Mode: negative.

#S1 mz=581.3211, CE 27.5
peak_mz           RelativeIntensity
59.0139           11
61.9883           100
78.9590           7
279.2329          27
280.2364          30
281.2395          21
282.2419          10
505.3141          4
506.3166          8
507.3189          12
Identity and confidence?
Mass differences fit C2H2O3 to 507.3189. Small ions: 59.0139 C2H3O2-.

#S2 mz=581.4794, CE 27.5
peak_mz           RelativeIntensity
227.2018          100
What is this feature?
Ion formula probably C35H65O6-.
Peaks: 227.2018: C14H27O2-

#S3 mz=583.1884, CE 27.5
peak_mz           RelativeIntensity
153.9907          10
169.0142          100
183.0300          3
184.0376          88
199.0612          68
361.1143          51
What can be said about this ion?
Ion formula probably C23H35O17-.
Peaks: 169.0142: C7H5O5-; 184.0376: C8H8O5-•; 199.0612: C9H11O5-; 361.1143: C15H21O10-

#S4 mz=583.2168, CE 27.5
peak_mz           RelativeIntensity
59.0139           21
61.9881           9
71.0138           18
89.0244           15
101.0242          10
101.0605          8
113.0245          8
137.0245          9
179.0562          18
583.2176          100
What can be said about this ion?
Small ions: 113.0245 C5H5O3-, 101.0605 C5H9O2-, 101.0242 C4H5O3-, 89.0244 C3H5O3-, 71.0138 C3H3O2-, 59.0139 C2H3O2-.

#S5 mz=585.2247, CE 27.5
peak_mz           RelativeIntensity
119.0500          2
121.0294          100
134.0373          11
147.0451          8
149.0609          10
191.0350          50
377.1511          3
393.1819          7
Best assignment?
Ranked ion formulas (unconfirmed): C33H33N2O8- (score 0.54, explains 100%); C31H38O9P- (score 0.32, explains 100%). If right, neutral C33H34N2O8, [M-H]-. Assuming C33H33N2O8-: assigned ions: 393.1819 C23H25N2O4-, 191.0350 C10H7O4-, 149.0609 C9H9O2-, 147.0451 C9H7O2-, 121.0294 C7H5O2-.

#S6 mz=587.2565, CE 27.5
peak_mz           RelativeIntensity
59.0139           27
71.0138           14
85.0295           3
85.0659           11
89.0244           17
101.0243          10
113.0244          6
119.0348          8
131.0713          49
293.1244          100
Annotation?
The ion at 293.1244 would be the monomer if this is a proton-bound dimer. Ranked ion formulas (unconfirmed): C24H43O16- (score 0.70, explains 93%); C25H39N4O12- (score 0.25, explains 98%). Assuming C24H43O16-: fragments: 293.1244 C12H21O8-, 131.0713 C6H11O3-, 119.0348 C4H7O4-, 113.0244 C5H5O3-, 101.0243 C4H5O3-, 89.0244 C3H5O3-, 85.0659 C5H9O-, 71.0138 C3H3O2-, 59.0139 C2H3O2-.

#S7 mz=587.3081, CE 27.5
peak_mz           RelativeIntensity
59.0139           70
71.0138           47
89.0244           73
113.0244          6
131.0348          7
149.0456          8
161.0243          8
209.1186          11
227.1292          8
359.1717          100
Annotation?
Ion formula probably C29H47O12-.
Peaks: 59.0139: C2H3O2-; 71.0138: C3H3O2-; 89.0244: C3H5O3-; 113.0244: C5H5O3-; 131.0348: C5H7O4-; 149.0456: C5H9O5-; 161.0243: C9H5O3-; 209.1186: C12H17O3-; 227.1292: C12H19O4-; 359.1717: C17H27O8-

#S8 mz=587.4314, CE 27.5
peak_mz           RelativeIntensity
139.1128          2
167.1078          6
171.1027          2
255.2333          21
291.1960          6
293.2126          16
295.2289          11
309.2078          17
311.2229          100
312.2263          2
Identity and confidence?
C36H59O6-; most likely C36H60O6 as [M-H]-. No structure assigned. Class: Fatty Acyls.
Peaks: 167.1078: C10H15O2-; 255.2333: C16H31O2-; 291.1960: C18H27O3-; 293.2126: C18H29O3-; 309.2078: C18H29O4-; 311.2229: C18H31O4-

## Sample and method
Organism listed for the study: Zea mays
Instrument: Q Exactive
Data set: Reference metabolome of Zea mays, several tissues, redundant spectra removed
